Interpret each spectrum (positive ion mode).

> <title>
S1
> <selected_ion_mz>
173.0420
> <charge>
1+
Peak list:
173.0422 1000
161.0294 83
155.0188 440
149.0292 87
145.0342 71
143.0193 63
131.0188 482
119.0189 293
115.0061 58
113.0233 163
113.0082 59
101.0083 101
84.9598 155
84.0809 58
No confident match or formula. It comes off at 0.3 min.

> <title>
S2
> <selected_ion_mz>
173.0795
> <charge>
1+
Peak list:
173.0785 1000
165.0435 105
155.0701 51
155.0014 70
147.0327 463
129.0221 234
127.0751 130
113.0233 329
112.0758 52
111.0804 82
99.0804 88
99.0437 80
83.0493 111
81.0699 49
Mass differences fit H2O to 155.0701, CH2O2 to 127.0751. Fragments with one fitting formula: 155.0701 C8H11O3+, 127.0751 C7H11O2+, 113.0233 C5H5O3+, 112.0758 C6H10NO+, 111.0804 C7H11O+, 99.0804 C6H11O+, 99.0437 C5H7O2+, 83.0493 C5H7O+, 81.0699 C6H9+. It comes off at 0.5 min.

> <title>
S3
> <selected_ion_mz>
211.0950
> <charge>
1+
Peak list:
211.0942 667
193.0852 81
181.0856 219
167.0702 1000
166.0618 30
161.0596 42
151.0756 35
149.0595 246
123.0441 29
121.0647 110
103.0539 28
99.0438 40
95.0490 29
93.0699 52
Mass differences fit CH2O to 181.0856. Fragments with one fitting formula: 121.0647 C8H9O+, 93.0699 C7H9+. It comes off at 0.7 min.

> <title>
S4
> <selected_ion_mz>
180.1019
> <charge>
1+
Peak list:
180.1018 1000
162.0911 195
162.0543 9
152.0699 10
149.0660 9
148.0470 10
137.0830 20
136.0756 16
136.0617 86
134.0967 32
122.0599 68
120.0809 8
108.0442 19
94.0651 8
Ion C10H14NO2+, likely [M+H]+ of C10H13NO2; structure open. It comes off at 0.5 min.
Peak formulas, by exact mass: 94.0651 = C6H8N+ loss of C4H6O2; 108.0442 = C6H6NO+ loss of C4H8O; 120.0809 = C8H10N+ loss of C2H4O2; 122.0599 = C7H8NO+ loss of C3H6O; 134.0967 = C9H12N+ loss of CH2O2; 136.0756 = C8H10NO+ loss of C2H4O; 137.0830 = C8H11NO+•; 152.0699 = C8H10NO2+ loss of C2H4; 162.0911 = C10H12NO+ loss of H2O; 180.1018 = C10H14NO2+ precursor
Structure candidates for C10H13NO2 [M+H]+, most likely first: Maltoxazine, O=C1CCC2=C1N1CCCC1OC2: 0.06; CC(O)=C1CC(=O)C2=C1CCCN2: 0.04; something else: 0.90

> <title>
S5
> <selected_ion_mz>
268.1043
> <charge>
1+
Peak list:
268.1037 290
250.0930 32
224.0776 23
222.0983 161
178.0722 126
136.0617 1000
Tentatively Adenosine, Nc1ncnc2c1ncn2C1OC(CO)C(O)C1O (C10H13N5O4, [M+H]+). Likely class: Imidazopyrimidines. It comes off at 0.5 min.
Peak formulas, by exact mass: 136.0617 = C5H6N5+; 178.0722 = C7H8N5O+ loss of C3H6O3; 222.0983 = C9H12N5O2+ loss of CH2O2; 268.1037 = C10H14N5O4+ precursor
Structure candidates for C10H13N5O4 [M+H]+, most likely first: Adenosine, Nc1ncnc2c1ncn2C1OC(CO)C(O)C1O: 0.68; something else: 0.32

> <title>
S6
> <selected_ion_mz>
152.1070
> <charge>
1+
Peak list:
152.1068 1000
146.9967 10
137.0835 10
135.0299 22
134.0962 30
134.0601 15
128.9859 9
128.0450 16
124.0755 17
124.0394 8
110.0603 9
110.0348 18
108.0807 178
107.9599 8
Ion C9H14NO+, likely [M+H]+ of C9H13NO; structure open. It comes off at 0.4 min.
Peak formulas, by exact mass: 108.0807 = C7H10N+ loss of C2H4O; 110.0603 = C6H8NO+ loss of C3H6; 124.0755 = C7H10NO+ loss of C2H4; 134.0962 = C9H12N+ loss of H2O; 152.1068 = C9H14NO+ precursor

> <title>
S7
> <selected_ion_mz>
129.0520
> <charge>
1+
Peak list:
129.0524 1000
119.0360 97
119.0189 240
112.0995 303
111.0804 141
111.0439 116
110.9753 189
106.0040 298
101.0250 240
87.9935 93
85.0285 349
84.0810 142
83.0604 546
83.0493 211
Fragments with one fitting formula: 85.0285 C4H5O2+, 83.0604 C4H7N2+. It comes off at 0.3 min.

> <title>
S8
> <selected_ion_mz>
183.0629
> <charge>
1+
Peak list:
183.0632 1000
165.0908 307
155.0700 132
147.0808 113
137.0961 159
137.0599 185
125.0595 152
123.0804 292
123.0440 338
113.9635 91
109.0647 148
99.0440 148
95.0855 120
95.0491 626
Fragments with one fitting formula: 99.0440 C5H7O2+. It comes off at 0.6 min.

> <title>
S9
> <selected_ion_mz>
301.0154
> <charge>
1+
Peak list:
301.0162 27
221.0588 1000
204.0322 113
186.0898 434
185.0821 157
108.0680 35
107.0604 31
Candidate ion formulas, none certain: C10H10ClN4O3S+ (91% of fragment height). Mass differences fit SO3 to 221.0588. It comes off at 0.6 min.

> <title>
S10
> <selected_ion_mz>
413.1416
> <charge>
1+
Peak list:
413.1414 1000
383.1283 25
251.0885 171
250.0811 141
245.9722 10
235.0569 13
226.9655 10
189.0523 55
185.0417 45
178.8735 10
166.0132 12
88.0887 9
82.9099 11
[M+Na]+ of C17H26O10; a weak lead is COc1cc(CC(O)CO)cc(OC)c1OC1OC(CO)C(O)C(O)C1O or something close to it. It comes off at 0.6 min.
Peak formulas, by exact mass: 185.0417 = C6H10NaO5+; 189.0523 = C9H10NaO3+; 235.0569 = C10H12NaO5+; 250.0811 = C11H15NaO5+•; 251.0885 = C11H16NaO5+; 413.1414 = C17H26NaO10+ precursor
Structure candidates for C17H26O10 [M+Na]+, most likely first: COc1cc(CC(O)CO)cc(OC)c1OC1OC(CO)C(O)C(O)C1O: 0.61; something else: 0.39

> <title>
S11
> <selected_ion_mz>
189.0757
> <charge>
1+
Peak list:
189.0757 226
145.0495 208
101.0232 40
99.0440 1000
Best ion formula, uncertain: C8H13O5+. It comes off at 0.5 min.
Peak formulas, by exact mass: 99.0440 = C5H7O2+ loss of C3H6O3; 145.0495 = C6H9O4+ loss of C2H4O; 189.0757 = C8H13O5+ precursor
Structure candidates, most likely first: 1,4,7-trioxacycloundecane-8,11-dione, O=C1CCC(=O)OCCOCCO1 as [M+H]+: 0.30; bis(2-hydroxyethyl) butanedioate, O=C(CCC(=O)OCCO)OCCO as [M+H-H2O]+: 0.09; something else: 0.61

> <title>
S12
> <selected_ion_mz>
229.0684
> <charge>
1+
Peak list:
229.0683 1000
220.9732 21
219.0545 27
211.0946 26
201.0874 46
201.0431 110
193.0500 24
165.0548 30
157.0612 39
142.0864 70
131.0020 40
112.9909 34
Best ion formula, uncertain: C8H14NaO6+. Another ion of the same compound would help confirm this. It comes off at 0.6 min.

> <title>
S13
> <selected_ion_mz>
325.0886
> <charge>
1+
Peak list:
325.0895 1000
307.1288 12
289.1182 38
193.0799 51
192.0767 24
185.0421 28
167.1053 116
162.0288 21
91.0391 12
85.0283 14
Best ion formula, uncertain: C13H18NaO8+. It comes off at 0.5 min.

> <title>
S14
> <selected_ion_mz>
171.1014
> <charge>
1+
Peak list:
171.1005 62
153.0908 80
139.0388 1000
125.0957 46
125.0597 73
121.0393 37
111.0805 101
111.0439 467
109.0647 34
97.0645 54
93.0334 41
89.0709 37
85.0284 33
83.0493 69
Ion C9H15O3+, likely [M+H]+ of C9H14O3; structure open. Some main peaks are unassigned, so the spectrum may be mixed. It comes off at 0.6 min.

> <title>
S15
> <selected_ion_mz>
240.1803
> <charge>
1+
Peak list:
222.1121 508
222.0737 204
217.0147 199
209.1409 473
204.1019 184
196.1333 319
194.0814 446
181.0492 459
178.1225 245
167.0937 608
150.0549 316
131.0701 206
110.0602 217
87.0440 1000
The ion is C10H26NO5+. A better scan would help confirm this. It comes off at 0.5 min.

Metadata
Source given for the study: Homo sapiens
Acquired on: Q Exactive
Material: surface swab
Setting: house
Extract: ethanol
Study: Homechem LCMS data
Keywords: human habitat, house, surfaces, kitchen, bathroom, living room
